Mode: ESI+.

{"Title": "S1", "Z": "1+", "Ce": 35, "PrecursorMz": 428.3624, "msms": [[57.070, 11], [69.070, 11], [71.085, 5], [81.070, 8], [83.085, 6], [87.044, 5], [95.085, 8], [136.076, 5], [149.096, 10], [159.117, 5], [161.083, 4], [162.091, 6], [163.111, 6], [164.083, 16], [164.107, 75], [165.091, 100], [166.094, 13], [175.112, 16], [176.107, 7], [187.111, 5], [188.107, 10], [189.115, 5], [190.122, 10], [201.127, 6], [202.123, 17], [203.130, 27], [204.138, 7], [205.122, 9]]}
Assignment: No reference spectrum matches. No formula scored well. Small ions: 165.091 C10H13O2+, 164.107 C10H14NO+, 163.111 C11H15O+, 159.117 C12H15+, 149.096 C10H13O+, 95.085 C7H11+, 87.044 C4H7O2+, 83.085 C6H11+, 81.070 C6H9+, 71.085 C5H11+, 69.070 C5H9+, 57.070 C4H9+. The spectrum may be mixed. Retention 0.9 min.

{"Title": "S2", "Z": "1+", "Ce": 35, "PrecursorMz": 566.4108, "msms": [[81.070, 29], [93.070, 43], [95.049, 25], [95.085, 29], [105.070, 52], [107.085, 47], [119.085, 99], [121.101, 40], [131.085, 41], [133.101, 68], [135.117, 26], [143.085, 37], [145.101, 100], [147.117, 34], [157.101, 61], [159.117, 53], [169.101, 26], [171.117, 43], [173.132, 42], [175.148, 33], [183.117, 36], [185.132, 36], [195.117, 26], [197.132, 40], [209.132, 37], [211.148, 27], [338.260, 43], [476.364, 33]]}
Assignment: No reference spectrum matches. No formula scored well. Small ions: 173.132 C13H17+, 171.117 C13H15+, 169.101 C13H13+, 159.117 C12H15+, 157.101 C12H13+, 147.117 C11H15+, 145.101 C11H13+, 143.085 C11H11+, 135.117 C10H15+, 133.101 C10H13+, 131.085 C10H11+, 121.101 C9H13+, 119.085 C9H11+, 107.085 C8H11+, 105.070 C8H9+, 95.085 C7H11+, 95.049 C6H7O+, 93.070 C7H9+, 81.070 C6H9+. Retention 0.9 min.

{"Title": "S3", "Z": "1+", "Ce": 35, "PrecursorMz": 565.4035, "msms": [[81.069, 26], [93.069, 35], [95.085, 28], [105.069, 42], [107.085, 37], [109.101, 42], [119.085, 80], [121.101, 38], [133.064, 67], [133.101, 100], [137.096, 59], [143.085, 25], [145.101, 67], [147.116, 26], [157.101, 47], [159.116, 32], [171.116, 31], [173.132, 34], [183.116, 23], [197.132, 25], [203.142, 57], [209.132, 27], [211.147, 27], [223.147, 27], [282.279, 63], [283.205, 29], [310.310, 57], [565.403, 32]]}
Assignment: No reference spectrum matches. No formula scored well. Small ions: 173.132 C13H17+, 171.116 C13H15+, 159.116 C12H15+, 157.101 C12H13+, 147.116 C11H15+, 145.101 C11H13+, 143.085 C11H11+, 137.096 C9H13O+, 133.101 C10H13+, 121.101 C9H13+, 119.085 C9H11+, 109.101 C8H13+, 107.085 C8H11+, 105.069 C8H9+, 95.085 C7H11+, 93.069 C7H9+, 81.069 C6H9+. Retention 0.9 min.

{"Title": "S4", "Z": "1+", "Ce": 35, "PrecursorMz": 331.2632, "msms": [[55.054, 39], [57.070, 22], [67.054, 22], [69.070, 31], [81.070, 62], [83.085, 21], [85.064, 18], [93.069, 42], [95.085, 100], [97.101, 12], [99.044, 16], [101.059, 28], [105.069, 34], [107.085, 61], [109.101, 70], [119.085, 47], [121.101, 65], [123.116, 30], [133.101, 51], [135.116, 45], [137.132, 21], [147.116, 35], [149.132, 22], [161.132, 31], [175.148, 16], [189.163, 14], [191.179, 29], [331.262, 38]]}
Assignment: A weak lead: FA 22:4;O, C22H36O3, [M+H-H2O]+. Retention 1.0 min.
Assigned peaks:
  55.054 C4H7+
  57.070 C4H9+
  67.054 C5H7+
  69.070 C5H9+
  81.070 C6H9+
  83.085 C6H11+
  85.064 C5H9O+
  93.069 C7H9+
  95.085 C7H11+
  97.101 C7H13+
  99.044 C5H7O2+
  101.059 C5H9O2+
  105.069 C8H9+
  107.085 C8H11+
  109.101 C8H13+
  119.085 C9H11+
  121.101 C9H13+
  123.116 C9H15+
  133.101 C10H13+ (C12H22O2 lost)
  135.116 C10H15+ (C12H20O2 lost)
  137.132 C10H17+ (C12H18O2 lost)
  147.116 C11H15+ (C11H20O2 lost)
  149.132 C11H17+ (C11H18O2 lost)
  161.132 C12H17+ (C10H18O2 lost)
  175.148 C13H19+ (C9H16O2 lost)
  189.163 C14H21+ (C8H14O2 lost)
  191.179 C14H23+ (C8H12O2 lost)
  331.262 precursor

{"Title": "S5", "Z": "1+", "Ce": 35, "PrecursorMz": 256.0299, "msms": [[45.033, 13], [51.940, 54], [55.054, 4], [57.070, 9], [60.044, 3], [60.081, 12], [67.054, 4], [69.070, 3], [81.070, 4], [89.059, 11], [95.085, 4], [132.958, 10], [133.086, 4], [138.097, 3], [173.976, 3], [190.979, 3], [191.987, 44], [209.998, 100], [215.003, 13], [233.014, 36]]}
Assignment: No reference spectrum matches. No formula scored well. Small ions: 45.033 C2H5O+. Retention 0.8 min.

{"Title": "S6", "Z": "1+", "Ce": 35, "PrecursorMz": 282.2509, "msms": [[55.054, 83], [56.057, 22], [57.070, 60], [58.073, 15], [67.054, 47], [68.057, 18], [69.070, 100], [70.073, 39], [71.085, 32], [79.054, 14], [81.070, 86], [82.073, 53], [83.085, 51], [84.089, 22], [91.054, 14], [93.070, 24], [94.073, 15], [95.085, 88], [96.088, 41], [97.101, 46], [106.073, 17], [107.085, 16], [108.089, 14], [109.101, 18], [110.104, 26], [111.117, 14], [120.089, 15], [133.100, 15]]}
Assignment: The ion is C18H33O2+. The selected precursor is its M+1 isotope peak. Retention 1.4 min.

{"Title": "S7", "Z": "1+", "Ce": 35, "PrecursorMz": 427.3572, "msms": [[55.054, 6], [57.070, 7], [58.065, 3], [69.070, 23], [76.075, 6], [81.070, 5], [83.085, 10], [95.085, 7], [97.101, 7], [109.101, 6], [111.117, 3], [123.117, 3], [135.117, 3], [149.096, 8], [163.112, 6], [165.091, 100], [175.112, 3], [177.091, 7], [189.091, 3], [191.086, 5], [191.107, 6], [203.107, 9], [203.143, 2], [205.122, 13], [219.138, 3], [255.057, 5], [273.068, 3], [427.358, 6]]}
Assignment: Ion C29H47O2+, likely [M+H]+ of C29H46O2; structure open. Class: Prenol lipids. Retention 0.9 min.
Ranked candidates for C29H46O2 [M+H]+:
  49% CC(C)=CCCC(C)=CCCC(C)CCCC1(C)CCc2c(C)c(O)c(C)c(C)c2O1
  51% other
Assigned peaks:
  55.054 C4H7+
  57.070 C4H9+
  69.070 C5H9+
  81.070 C6H9+
  83.085 C6H11+
  95.085 C7H11+
  97.101 C7H13+
  109.101 C8H13+
  149.096 C10H13O+
  163.112 C11H15O+
  165.091 C10H13O2+
  177.091 C11H13O2+
  191.107 C12H15O2+
  203.107 C13H15O2+
  205.122 C13H17O2+
  427.358 precursor

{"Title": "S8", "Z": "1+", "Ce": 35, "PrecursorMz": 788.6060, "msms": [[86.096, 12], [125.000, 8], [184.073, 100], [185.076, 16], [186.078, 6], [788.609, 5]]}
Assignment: Ion formula probably C44H85NO8P+. The selected precursor is its M+2 isotope peak. Retention 1.1 min.

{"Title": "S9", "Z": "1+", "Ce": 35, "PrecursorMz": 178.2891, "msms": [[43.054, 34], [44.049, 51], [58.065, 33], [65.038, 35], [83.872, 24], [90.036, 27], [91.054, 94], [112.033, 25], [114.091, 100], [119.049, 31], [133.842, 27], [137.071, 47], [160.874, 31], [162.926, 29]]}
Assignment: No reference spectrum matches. No formula scored well. Retention 1.6 min.

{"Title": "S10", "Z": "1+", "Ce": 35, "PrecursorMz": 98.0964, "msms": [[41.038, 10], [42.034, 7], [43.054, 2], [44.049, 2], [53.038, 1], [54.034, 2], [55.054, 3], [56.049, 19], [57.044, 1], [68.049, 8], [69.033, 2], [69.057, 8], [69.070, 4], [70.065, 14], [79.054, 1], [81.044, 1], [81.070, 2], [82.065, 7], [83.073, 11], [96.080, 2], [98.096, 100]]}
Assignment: The ion is C6H12N+. A better scan would help confirm this. Retention 1.4 min.
Assigned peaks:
  41.038 C3H5+ (C3H7N lost)
  42.034 C2H4N+ (C4H8 lost)
  43.054 C3H7+ (C3H5N lost)
  44.049 C2H6N+ (C4H6 lost)
  54.034 C3H4N+ (C3H8 lost)
  55.054 C4H7+ (C2H5N lost)
  56.049 C3H6N+ (C3H6 lost)
  68.049 C4H6N+ (C2H6 lost)
  69.070 C5H9+ (CH3N lost)
  70.065 C4H8N+ (C2H4 lost)
  81.070 C6H9+ (NH3 lost)
  82.065 C5H8N+ (CH4 lost)
  98.096 precursor

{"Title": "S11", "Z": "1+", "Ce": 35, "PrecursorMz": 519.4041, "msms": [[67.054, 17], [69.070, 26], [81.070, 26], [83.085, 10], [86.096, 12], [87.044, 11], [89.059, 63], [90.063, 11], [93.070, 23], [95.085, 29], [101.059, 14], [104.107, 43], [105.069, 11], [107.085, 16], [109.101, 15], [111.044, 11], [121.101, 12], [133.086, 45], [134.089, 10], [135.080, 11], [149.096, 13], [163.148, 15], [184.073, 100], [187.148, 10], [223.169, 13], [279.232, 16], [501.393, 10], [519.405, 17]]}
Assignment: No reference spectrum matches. No formula scored well. Small ions: 163.148 C12H19+, 149.096 C10H13O+, 135.080 C9H11O+, 133.086 C6H13O3+, 121.101 C9H13+, 111.044 C6H7O2+, 109.101 C8H13+, 107.085 C8H11+, 105.069 C8H9+, 104.107 C5H14NO+, 101.059 C5H9O2+, 95.085 C7H11+, 93.070 C7H9+, 89.059 C4H9O2+, 87.044 C4H7O2+, 86.096 C5H12N+, 83.085 C6H11+, 81.070 C6H9+, 69.070 C5H9+, 67.054 C5H7+. Retention 1.4 min.

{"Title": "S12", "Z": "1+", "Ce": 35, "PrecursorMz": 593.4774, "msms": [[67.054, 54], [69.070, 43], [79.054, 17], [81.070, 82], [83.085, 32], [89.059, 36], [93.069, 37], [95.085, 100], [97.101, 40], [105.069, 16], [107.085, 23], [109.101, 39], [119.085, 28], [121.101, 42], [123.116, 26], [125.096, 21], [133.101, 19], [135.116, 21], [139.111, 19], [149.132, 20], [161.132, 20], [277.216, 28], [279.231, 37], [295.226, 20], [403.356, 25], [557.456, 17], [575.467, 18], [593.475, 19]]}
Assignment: Ion formula probably C36H65O6+. Retention 1.4 min.
Assigned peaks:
  67.054 C5H7+
  69.070 C5H9+
  79.054 C6H7+
  81.070 C6H9+
  83.085 C6H11+
  93.069 C7H9+
  95.085 C7H11+
  97.101 C7H13+
  105.069 C8H9+
  107.085 C8H11+
  109.101 C8H13+
  119.085 C9H11+
  121.101 C9H13+
  123.116 C9H15+
  125.096 C8H13O+
  133.101 C10H13+
  135.116 C10H15+
  139.111 C9H15O+
  149.132 C11H17+
  161.132 C12H17+
  277.216 C18H29O2+
  279.231 C18H31O2+
  295.226 C18H31O3+
  403.356 C27H47O2+ (C9H18O4 lost)
  557.456 C36H61O4+ (2 H2O lost)
  575.467 C36H63O5+ (H2O lost)
  593.475 precursor

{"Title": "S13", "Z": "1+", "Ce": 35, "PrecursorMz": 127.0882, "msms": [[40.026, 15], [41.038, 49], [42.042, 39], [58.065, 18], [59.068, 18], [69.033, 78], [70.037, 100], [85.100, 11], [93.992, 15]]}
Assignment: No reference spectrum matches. No formula scored well. Small ions: 69.033 C4H5O+, 58.065 C3H8N+, 41.038 C3H5+. The spectrum may be mixed. Retention 1.5 min.

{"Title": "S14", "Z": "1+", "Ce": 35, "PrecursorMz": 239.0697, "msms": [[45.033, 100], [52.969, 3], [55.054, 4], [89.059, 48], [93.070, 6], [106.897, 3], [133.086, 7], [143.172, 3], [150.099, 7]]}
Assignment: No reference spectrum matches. Ranked ion formulas (unconfirmed): C7H15N2O5S+, score 0.76; C15H11O3+, score 0.21. The first would be C7H14N2O5S as [M+H]+. Under C7H15N2O5S+: peaks explained: 133.086 C6H13O3+, 93.070 C7H9+, 89.059 C4H9O2+, 55.054 C4H7+, 45.033 C2H5O+. The spectrum may be mixed. Retention 0.8 min.

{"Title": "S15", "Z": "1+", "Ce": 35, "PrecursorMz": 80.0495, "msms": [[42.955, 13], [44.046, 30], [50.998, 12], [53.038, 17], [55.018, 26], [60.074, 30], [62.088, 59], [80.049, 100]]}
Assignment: The ion is C5H6N+. Possibly formed in the source. Some main peaks are unassigned, so the spectrum may be mixed. Retention 1.5 min.

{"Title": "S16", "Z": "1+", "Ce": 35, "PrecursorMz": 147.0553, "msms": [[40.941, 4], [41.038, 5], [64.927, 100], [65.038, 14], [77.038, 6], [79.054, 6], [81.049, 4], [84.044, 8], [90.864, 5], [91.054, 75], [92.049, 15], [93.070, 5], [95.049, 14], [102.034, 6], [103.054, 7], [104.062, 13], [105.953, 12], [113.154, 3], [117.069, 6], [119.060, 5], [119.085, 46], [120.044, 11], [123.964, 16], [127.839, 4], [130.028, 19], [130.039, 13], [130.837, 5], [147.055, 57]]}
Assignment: Ion C8H7N2O+, likely [M+H]+ of C8H6N2O; structure open. The spectrum may be mixed. Retention 0.7 min.

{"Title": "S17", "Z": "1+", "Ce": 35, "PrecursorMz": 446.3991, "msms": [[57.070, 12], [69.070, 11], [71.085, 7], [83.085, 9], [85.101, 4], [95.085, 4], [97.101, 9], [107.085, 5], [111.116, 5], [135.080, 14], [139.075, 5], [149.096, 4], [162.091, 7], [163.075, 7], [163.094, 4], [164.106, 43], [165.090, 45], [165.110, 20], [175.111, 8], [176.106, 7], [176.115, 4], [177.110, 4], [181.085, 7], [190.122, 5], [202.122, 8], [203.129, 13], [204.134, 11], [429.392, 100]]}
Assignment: The ion is C29H52NO2+. Class: Prenol lipids. This ion alone may not settle the call. Retention 0.9 min.
Assigned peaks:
  57.070 C4H9+
  69.070 C5H9+
  71.085 C5H11+
  83.085 C6H11+
  85.101 C6H13+
  97.101 C7H13+
  107.085 C8H11+
  111.116 C8H15+
  135.080 C9H11O+
  139.075 C8H11O2+
  149.096 C10H13O+
  162.091 C10H12NO+
  163.075 C10H11O2+
  164.106 C10H14NO+
  165.090 C10H13O2+
  175.111 C12H15O+
  176.106 C11H14NO+
  190.122 C12H16NO+
  202.122 C13H16NO+
  203.129 C13H17NO+•

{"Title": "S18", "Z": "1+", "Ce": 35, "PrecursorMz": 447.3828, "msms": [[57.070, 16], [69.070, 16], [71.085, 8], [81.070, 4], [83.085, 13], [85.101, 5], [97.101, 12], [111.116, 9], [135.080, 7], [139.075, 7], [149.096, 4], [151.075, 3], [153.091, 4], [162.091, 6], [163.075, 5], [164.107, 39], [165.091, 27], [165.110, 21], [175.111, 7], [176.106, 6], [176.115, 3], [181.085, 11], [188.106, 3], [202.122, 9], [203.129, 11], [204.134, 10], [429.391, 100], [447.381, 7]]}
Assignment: The ion is C29H51O3+. This ion alone may not settle the call. Some main peaks are unassigned, so the spectrum may be mixed. The spectrum may be mixed. Retention 0.9 min.

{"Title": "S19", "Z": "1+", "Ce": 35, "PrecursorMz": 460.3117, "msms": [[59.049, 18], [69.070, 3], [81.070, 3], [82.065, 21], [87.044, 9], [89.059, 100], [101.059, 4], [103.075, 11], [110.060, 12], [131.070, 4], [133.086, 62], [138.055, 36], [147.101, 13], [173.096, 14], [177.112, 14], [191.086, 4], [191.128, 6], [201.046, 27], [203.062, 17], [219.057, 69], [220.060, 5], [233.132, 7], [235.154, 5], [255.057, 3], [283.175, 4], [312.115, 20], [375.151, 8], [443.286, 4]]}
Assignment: Ion formula probably C20H46NO10+. The call may need more than this one scan. Retention 1.5 min.
Assigned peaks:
  59.049 C3H7O+
  87.044 C4H7O2+
  89.059 C4H9O2+
  101.059 C5H9O2+
  103.075 C5H11O2+
  131.070 C6H11O3+
  133.086 C6H13O3+
  147.101 C7H15O3+
  173.096 C12H13O+
  177.112 C8H17O4+
  191.128 C9H19O4+
  233.132 C18H17+
  235.154 C11H23O5+
  283.175 C12H27O7+ (C8H19NO3 lost)

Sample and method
Species: Homo sapiens
Mass spectrometer: Thermo Orbitrap Fusion Lumos Tribrid
Time: day 28 after CAR T infusion
Material: bone marrow serum
Treatment: CD19 CAR T cell therapy
Method: HILIC positive
Clinical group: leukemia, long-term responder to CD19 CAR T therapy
Sample: sample source: Bone marrow serum
Dataset: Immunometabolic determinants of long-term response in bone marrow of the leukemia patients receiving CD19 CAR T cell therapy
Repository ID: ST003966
